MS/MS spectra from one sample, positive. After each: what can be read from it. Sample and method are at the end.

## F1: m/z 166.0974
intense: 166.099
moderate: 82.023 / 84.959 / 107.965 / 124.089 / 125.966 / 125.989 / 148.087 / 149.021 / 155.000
Composition C8H12N3O+; not identified further. This scan alone may not settle the call. RT = 6.7 min

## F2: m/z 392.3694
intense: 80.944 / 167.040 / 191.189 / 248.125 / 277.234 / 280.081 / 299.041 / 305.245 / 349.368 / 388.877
No confident formula. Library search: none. RT = 6.7 min

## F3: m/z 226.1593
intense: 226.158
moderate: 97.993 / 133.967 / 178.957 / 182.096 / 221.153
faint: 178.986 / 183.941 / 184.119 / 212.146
Ion formula probably C16H20N+. This scan alone may not settle the call. RT = 6.8 min

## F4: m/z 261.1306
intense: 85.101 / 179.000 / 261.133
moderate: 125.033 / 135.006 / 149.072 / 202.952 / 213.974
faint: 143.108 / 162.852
Small ions: 143.108 C8H15O2+, 85.101 C6H13+. No confident formula. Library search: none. RT = 6.8 min

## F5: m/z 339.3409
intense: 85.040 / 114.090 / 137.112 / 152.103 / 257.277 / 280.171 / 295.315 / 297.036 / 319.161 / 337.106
Small ions: 85.040 C3H5N2O+. No confident formula. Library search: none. RT = 6.9 min

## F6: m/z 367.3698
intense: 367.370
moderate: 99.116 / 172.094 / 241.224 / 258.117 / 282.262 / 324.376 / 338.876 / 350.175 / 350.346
Ion formula probably C23H47N2O+. This scan alone may not settle the call. Much of the strong signal is not assigned to this ion. RT = 7.1 min

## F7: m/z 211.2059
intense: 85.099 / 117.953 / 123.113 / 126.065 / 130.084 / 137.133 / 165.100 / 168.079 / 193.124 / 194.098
Ion formula probably C14H27O+. This scan alone may not settle the call. Much of the strong signal is not assigned to this ion. RT = 7.2 min

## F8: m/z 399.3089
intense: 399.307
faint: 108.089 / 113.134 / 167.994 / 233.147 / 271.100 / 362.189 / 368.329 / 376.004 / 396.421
Small ions: 113.134 C8H17+. No confident formula. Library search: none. RT = 7.2 min

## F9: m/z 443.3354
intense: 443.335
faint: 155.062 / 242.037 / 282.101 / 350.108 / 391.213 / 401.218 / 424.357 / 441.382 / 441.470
Composition C23H48NaO6+; not identified further. This ion alone may not settle the call. RT = 7.2 min

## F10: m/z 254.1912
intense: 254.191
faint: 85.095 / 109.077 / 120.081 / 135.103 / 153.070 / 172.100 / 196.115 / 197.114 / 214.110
Small ions: 120.081 C8H10N+. Possible markers: 120.081 (phenylalanine immonium). No confident formula. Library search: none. RT = 7.3 min

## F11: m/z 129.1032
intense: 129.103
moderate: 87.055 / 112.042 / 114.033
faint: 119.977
Ion formula probably C6H13N2O+. RT = 7.6 min

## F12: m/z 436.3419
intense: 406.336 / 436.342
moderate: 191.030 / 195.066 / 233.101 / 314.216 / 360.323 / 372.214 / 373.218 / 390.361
No confident formula. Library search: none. RT = 7.8 min

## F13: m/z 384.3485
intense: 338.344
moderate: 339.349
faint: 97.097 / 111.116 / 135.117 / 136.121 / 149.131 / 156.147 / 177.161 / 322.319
Ion C23H46NO3+, likely [M+H]+ of C23H45NO3; structure open. RT = 7.9 min.
Assigned peaks: 111.116 = C8H15+; 135.117 = C10H15+; 338.344 = C22H44NO+ (CH2O2 lost)

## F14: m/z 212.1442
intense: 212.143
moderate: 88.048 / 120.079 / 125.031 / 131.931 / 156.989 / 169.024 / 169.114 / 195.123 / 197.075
Ion formula probably C15H18N+. This scan alone may not settle the call. Much of the strong signal is not assigned to this ion. RT = 8.2 min

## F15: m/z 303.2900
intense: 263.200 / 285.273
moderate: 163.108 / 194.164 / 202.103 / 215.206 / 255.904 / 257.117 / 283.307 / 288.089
Ion formula probably C18H39O3+. This ion alone may not settle the call. Much of the strong signal is not assigned to this ion. RT = 8.4 min

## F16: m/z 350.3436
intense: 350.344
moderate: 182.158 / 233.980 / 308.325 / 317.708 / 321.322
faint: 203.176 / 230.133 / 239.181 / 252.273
No confident formula. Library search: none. RT = 8.5 min

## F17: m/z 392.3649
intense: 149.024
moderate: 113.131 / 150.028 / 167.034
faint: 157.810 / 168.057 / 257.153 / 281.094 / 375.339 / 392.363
Mass differences fit NH3 to 375.339. Small ions: 113.131 C8H17+. No confident formula. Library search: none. RT = 8.6 min

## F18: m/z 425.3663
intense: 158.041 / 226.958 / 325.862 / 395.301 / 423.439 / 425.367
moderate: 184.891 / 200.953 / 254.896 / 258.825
No confident formula. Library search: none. RT = 8.8 min

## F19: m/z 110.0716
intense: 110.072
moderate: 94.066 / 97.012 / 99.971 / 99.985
Ion C5H8N3+, likely [M+H]+ of C5H7N3; structure open. RT = 9.1 min

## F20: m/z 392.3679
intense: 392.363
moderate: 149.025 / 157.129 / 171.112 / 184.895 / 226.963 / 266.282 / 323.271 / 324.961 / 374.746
No confident formula. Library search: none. RT = 9.2 min

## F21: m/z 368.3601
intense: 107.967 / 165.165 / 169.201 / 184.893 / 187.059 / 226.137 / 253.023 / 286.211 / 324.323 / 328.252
Small ions: 165.165 C12H21+. No confident formula. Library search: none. RT = 9.4 min

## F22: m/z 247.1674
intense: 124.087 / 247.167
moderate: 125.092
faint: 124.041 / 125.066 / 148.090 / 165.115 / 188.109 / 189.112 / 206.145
Composition C12H19N6+; not identified further. This scan alone may not settle the call. RT = 10.0 min.
Assigned peaks: 124.087 = C6H10N3+; 165.115 = C8H13N4+ (C4H6N2 lost); 247.167 = precursor

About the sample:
Acquired on: maXis
Method: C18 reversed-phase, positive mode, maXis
Run type: blank
Title: Skin of the Hadza - C18-LC-MS/MS Positive Polarity
Keywords: food, honey, plants, environment
